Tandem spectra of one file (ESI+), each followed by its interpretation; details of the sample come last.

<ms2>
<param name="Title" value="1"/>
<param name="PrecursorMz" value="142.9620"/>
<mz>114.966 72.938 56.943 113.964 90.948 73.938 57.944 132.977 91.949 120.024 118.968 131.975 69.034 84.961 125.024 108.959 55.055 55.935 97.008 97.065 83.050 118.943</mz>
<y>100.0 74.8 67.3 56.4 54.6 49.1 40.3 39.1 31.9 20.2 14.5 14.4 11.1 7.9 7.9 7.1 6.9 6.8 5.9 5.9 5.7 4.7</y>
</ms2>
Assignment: Reads as inorganic or metal-containing ion. Confidence 0.80. Observed at 6.9 min.

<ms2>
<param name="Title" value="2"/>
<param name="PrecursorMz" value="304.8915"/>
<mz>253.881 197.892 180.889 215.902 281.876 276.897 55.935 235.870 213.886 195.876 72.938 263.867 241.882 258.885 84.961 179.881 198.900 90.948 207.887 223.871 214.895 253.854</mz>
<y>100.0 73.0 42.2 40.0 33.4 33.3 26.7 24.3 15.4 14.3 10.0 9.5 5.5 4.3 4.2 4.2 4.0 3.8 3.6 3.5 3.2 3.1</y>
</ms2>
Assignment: Reads as inorganic or metal-containing ion. Confidence 0.80. Observed at 6.9 min.

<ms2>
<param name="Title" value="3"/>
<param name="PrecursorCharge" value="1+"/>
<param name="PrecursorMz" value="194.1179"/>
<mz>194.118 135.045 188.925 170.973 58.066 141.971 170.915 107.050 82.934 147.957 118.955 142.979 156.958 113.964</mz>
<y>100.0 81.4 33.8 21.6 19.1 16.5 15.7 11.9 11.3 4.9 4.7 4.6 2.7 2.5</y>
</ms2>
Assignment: [M]+ of C11H16NO2; a weak lead is (4-carboxyphenyl)methyl-trimethylazanium, C[N+](C)(C)Cc1ccc(C(=O)O)cc1 or something close to it. Confidence 0.51. Observed at 7.0 min.
Possible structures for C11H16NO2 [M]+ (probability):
- (4-carboxyphenyl)methyl-trimethylazanium, C[N+](C)(C)Cc1ccc(C(=O)O)cc1: 0.38
- (3-carboxyphenyl)methyl-trimethylazanium, C[N+](C)(C)Cc1cccc(C(=O)O)c1: 0.03
- none of these: 0.59
Assigned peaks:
- 58.066 C3H8N+
- 107.050 C7H7O+ (C4H9NO lost)
- 135.045 C8H7O2+ (C3H9N lost)
- 194.118 precursor

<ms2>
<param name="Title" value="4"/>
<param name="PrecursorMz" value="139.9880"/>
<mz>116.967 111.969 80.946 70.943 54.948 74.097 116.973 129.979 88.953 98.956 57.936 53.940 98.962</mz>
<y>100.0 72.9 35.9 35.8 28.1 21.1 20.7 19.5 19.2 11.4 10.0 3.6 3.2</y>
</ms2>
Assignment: Reads as inorganic or metal-containing ion. Confidence 0.80. Observed at 7.0 min.

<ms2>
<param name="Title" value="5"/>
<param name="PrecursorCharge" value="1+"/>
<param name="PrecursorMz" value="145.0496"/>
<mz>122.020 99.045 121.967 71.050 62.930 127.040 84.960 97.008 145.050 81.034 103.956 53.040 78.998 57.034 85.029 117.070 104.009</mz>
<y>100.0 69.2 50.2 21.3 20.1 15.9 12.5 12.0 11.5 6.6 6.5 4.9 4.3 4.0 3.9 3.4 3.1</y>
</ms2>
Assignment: Composition C6H9O4+; not identified further. Much of the strong signal is not assigned to this ion. Observed at 7.0 min.

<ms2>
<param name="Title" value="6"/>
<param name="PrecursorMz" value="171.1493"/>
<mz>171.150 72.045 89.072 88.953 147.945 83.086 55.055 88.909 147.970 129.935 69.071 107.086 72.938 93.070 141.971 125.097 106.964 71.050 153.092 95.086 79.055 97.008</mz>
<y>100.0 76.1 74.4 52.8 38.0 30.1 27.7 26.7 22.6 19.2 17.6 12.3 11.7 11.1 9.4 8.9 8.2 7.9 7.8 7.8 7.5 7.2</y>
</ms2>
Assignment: Ion C9H19N2O+, likely [M+H]+ of C9H18N2O; structure open. Confidence 0.86. Observed at 7.0 min.
Possible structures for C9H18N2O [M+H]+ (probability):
- 3-Cyclohexyl-1,1-dimethylurea, CN(C)C(=O)NC1CCCCC1: 0.39
- none of these: 0.61
Assigned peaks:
- 55.055 C4H7+
- 69.071 C5H9+
- 71.050 C4H7O+
- 72.045 C3H6NO+ (C6H13N lost)
- 79.055 C6H7+ (C3H12N2O lost)
- 83.086 C6H11+ (C3H8N2O lost)
- 89.072 C3H9N2O+ (C6H10 lost)
- 93.070 C7H9+ (C2H10N2O lost)
- 95.086 C7H11+ (C2H8N2O lost)
- 107.086 C8H11+ (CH8N2O lost)
- 125.097 C8H13O+ (CH6N2 lost)
- 171.150 precursor

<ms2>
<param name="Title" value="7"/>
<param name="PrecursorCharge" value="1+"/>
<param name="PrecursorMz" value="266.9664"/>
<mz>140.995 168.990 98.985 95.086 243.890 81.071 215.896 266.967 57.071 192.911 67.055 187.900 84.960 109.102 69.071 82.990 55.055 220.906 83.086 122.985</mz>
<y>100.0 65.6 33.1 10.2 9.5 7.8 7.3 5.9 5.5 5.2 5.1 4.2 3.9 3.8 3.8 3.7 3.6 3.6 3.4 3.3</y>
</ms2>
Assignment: Best ion formula, uncertain: C3H9O10P2+. The call may need more than this one scan. Confidence 0.76. Observed at 7.0 min.
Possible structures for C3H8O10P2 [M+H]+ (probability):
- 2,3-Bisphosphoglyceric acid, O=C(O)C(COP(=O)(O)O)OP(=O)(O)O: 0.31
- 1,3-Bisphosphoglyceric acid, O=C(OP(=O)(O)O)C(O)COP(=O)(O)O: 0.24
- phosphono 3-hydroxy-2-phosphonooxypropanoate, O=C(OP(=O)(O)O)C(CO)OP(=O)(O)O: 0.06
- (1,2-dihydroxy-3-oxo-3-phosphonooxypropyl)phosphonic acid, O=C(OP(=O)(O)O)C(O)C(O)P(=O)(O)O: 0.05
- none of these: 0.34
Assigned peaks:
- 98.985 H4O4P+
- 140.995 C2H6O5P+
- 168.990 C3H6O6P+ (H3PO4 lost)
- 266.967 precursor

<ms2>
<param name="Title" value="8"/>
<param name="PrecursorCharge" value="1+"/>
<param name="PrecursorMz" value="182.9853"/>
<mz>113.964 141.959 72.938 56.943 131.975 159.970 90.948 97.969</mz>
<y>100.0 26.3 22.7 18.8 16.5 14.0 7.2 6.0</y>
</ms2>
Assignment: Reads as inorganic or metal-containing ion. Confidence 0.80. Observed at 7.0 min.

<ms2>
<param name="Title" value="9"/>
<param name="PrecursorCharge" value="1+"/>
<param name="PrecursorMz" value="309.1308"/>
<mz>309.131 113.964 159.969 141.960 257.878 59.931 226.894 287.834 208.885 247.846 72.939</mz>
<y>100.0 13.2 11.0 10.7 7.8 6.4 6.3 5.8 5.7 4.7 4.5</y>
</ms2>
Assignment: Best ion formula, uncertain: C14H22NaO6+. Another ion of the same compound would help confirm this. Observed at 7.0 min.

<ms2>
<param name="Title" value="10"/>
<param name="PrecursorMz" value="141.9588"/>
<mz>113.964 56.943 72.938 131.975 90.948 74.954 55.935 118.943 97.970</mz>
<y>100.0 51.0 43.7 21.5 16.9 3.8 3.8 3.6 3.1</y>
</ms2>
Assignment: Reads as inorganic or metal-containing ion. Confidence 0.80. Observed at 7.1 min.

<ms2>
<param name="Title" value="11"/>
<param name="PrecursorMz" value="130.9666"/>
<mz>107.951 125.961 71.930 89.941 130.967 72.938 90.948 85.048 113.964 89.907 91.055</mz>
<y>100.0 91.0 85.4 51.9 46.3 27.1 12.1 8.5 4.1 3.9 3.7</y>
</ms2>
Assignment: Reads as inorganic or metal-containing ion. Confidence 0.80. Observed at 7.1 min.

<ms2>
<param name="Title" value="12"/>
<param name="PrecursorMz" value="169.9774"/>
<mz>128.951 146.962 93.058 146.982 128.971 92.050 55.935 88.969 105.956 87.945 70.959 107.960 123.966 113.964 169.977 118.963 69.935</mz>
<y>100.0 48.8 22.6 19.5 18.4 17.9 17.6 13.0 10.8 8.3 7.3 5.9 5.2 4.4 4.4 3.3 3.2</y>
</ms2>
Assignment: Reads as inorganic or metal-containing ion. Confidence 0.80. Observed at 7.1 min.

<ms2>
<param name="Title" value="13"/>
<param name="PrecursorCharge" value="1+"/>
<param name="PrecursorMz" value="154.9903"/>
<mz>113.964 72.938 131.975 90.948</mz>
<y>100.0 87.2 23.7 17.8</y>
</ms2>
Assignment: Reads as inorganic or metal-containing ion. Confidence 0.80. Observed at 7.1 min.

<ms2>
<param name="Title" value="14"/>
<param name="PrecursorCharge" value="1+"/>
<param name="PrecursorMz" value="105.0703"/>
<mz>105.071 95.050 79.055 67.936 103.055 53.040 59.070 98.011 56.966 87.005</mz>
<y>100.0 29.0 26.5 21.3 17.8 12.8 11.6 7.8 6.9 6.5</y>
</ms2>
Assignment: Composition C8H9+; not identified further. Observed at 7.1 min.

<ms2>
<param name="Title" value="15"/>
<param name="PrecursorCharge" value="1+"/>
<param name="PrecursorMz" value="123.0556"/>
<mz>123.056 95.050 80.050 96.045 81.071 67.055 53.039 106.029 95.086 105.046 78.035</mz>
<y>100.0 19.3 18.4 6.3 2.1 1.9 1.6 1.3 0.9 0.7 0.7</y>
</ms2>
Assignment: Composition C6H7N2O+; not identified further. Class: Pyridines and derivatives. Confidence 1.00. Observed at 7.1 min.
Assigned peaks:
- 53.039 C4H5+ (C2H2N2O lost)
- 67.055 C5H7+ (CN2O lost)
- 80.050 C5H6N+ (HNCO lost)
- 96.045 C5H6NO+ (HCN lost)
- 106.029 C6H4NO+ (NH3 lost)
- 123.056 precursor

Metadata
Sample origin: Mus musculus
Instrument: Q Exactive Plus
Health: influenza
Method: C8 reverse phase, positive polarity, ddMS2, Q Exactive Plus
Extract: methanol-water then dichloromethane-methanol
Material: lung tissue
Latitude and longitude as deposited: 35.19 N, 97.44 W
Treatment: influenza A virus infection
Study: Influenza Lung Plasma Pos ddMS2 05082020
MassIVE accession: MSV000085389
